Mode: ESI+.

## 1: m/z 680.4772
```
| 665.473 | 1 |
| 664.458 | 11 |
| 663.454 | 22 | C42H64O4P+ (NH3 lost)
| 609.403 | 2 |
| 608.393 | 22 |
| 607.391 | 37 | C38H56O4P+ (C4H11N lost)
| 553.345 | 1 |
| 552.333 | 18 |
| 551.329 | 45 | C34H48O4P+
| 551.251 | 2 |
| 497.283 | 5 | C30H42O4P+
| 496.270 | 40 |
| 495.267 | 100 | C30H40O4P+
| 495.162 | 3 |
| 440.208 | 21 |
| 439.204 | 67 | C26H32O4P+
| 384.144 | 11 |
| 383.141 | 43 | C22H24O4P+
| 383.095 | 2 |
| 328.086 | 2 |
| 327.078 | 15 |
| 307.114 | 2 |
| 147.119 | 1 |
| 57.070 | 24 | C4H9+ from *C(C)(C)C
```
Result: [M+NH4]+ of C42H63O4P, probably Tris(2,4-di-tert-butylphenyl)phosphate, CC(C)(C)c1ccc(OP(=O)(Oc2ccc(C(C)(C)C)cc2C(C)(C)C)Oc2ccc(C(C)(C)C)cc2C(C)(C)C)c(C(C)(C)C)c1. Likely class: Organic phosphoric acids and derivatives. Estimated probability 0.86. Retention 460 s.
Possible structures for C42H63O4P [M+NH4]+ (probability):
  Tris(2,4-di-tert-butylphenyl)phosphate, CC(C)(C)c1ccc(OP(=O)(Oc2ccc(C(C)(C)C)cc2C(C)(C)C)Oc2ccc(C(C)(C)C)cc2C(C)(C)C)c(C(C)(C)C)c1 86%
  none of these 14%

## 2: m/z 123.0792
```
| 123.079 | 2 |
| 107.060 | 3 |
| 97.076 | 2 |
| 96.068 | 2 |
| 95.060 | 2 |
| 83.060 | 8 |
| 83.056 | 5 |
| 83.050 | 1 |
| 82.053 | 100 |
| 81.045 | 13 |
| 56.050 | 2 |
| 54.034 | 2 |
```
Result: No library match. No formula scored well. By mass alone: 83.060 C4H7N2+, 81.045 C4H5N2+. Retention 460 s.

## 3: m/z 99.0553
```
| 99.055 | 100 | C4H7N2O+ (precursor)
| 90.055 | 1 |
| 85.040 | 12 | C3H5N2O+ (CH2 lost)
| 83.086 | 2 |
| 83.068 | 4 |
| 83.060 | 2 |
| 83.024 | 2 |
| 82.065 | 68 |
| 81.045 | 26 | C4H5N2+ (H2O lost)
| 73.048 | 4 |
| 72.068 | 14 |
| 72.045 | 84 | C3H6NO+ (HCN lost)
| 71.061 | 5 | C3H7N2+ (CO lost)
| 70.065 | 2 |
| 69.045 | 3 |
| 67.042 | 1 |
| 60.045 | 2 |
| 59.061 | 11 |
| 58.066 | 17 |
| 58.053 | 13 |
| 58.029 | 10 | C2H4NO+ (C2H3N lost)
| 57.045 | 19 | C2H5N2+ (C2H2O lost)
| 56.050 | 32 | C3H6N+ (HNCO lost)
| 56.037 | 9 |
| 55.055 | 2 |
| 55.042 | 3 |
| 54.034 | 7 | C3H4N+ (CH3NO lost)
```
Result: Ion C4H7N2O+, likely [M+H]+ of C4H6N2O; structure open. Estimated probability 0.90. Retention 455 s.

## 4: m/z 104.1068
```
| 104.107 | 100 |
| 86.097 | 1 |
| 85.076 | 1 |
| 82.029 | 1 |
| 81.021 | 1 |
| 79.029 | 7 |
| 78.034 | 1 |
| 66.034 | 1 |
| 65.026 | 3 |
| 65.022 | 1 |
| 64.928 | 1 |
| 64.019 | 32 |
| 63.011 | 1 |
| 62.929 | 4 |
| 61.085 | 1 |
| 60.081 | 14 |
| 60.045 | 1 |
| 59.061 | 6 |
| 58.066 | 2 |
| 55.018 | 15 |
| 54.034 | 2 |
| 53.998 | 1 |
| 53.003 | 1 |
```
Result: The ion is C5H14NO+. Retention 457 s.

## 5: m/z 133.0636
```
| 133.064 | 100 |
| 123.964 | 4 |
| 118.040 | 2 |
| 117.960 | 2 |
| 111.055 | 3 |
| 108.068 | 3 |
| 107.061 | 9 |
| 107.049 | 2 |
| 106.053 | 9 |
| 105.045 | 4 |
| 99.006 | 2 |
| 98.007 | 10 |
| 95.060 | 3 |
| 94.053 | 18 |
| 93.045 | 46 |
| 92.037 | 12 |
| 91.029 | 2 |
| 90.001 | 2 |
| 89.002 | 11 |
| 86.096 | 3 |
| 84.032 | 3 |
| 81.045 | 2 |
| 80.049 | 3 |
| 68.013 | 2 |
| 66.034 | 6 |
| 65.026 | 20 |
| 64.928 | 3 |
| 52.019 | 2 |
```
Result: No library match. No formula scored well. Losses from the precursor: HCN to 106.053. By mass alone: 93.045 C5H5N2+, 86.096 C5H12N+, 66.034 C4H4N+. Retention 460 s.

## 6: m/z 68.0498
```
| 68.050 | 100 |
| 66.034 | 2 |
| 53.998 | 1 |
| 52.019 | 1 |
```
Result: Ion C4H6N+, likely [M+H]+ of C4H5N; structure open. Retention 459 s.

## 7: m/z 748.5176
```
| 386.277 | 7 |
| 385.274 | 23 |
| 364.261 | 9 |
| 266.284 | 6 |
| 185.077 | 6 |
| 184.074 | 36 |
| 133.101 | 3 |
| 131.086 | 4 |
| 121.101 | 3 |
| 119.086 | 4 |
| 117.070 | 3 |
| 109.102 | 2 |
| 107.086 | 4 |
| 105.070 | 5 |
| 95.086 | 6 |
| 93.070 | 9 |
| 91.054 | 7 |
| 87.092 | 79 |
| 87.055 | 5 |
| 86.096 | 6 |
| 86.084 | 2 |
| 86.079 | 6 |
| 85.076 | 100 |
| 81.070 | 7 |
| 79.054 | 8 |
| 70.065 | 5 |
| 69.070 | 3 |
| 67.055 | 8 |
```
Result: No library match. No formula scored well. By mass alone: 95.086 C7H11+, 93.070 C7H9+, 91.054 C7H7+, 87.092 C4H11N2+, 86.096 C5H12N+, 85.076 C4H9N2+, 81.070 C6H9+, 79.054 C6H7+, 70.065 C4H8N+, 67.055 C5H7+. Retention 460 s.

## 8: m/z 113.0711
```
| 113.071 | 11 | C5H9N2O+ (precursor)
| 98.007 | 2 |
| 97.084 | 2 |
| 97.076 | 13 |
| 96.081 | 24 |
| 95.060 | 8 | C5H7N2+ (H2O lost)
| 90.001 | 2 |
| 89.002 | 3 |
| 85.076 | 7 | C4H9N2+ (CO lost)
| 84.064 | 5 |
| 83.060 | 100 | C4H7N2+ (CH2O lost)
| 81.045 | 2 |
| 72.081 | 8 |
| 72.045 | 4 |
| 71.069 | 3 |
| 71.061 | 18 | C3H7N2+ (C2H2O lost)
| 71.037 | 3 |
| 70.065 | 37 | C4H8N+ (HNCO lost)
| 70.053 | 14 |
| 70.029 | 3 |
| 69.045 | 2 |
| 68.050 | 3 |
| 60.045 | 11 | C2H6NO+ (C3H3N lost)
| 59.061 | 2 |
| 59.037 | 4 |
| 58.066 | 6 | C3H8N+ (C2HNO lost)
| 56.050 | 4 | C3H6N+ (C2H3NO lost)
| 54.034 | 16 | C3H4N+ (C2H5NO lost)
```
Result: Ion C5H9N2O+, likely [M+H]+ of C5H8N2O; structure open. Estimated probability 0.78. Retention 458 s.

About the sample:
Species: Mus musculus
Mass spectrometer: Q-Exactive
Preparation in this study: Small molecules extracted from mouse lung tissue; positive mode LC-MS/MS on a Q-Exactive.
Material: lung tissue
Method: positive mode LC-MS/MS, Q-Exactive
Medium: high-fat diet
Genotype: LDLR knockout
Data set: Mouse Lung Tissue Extract
Accession: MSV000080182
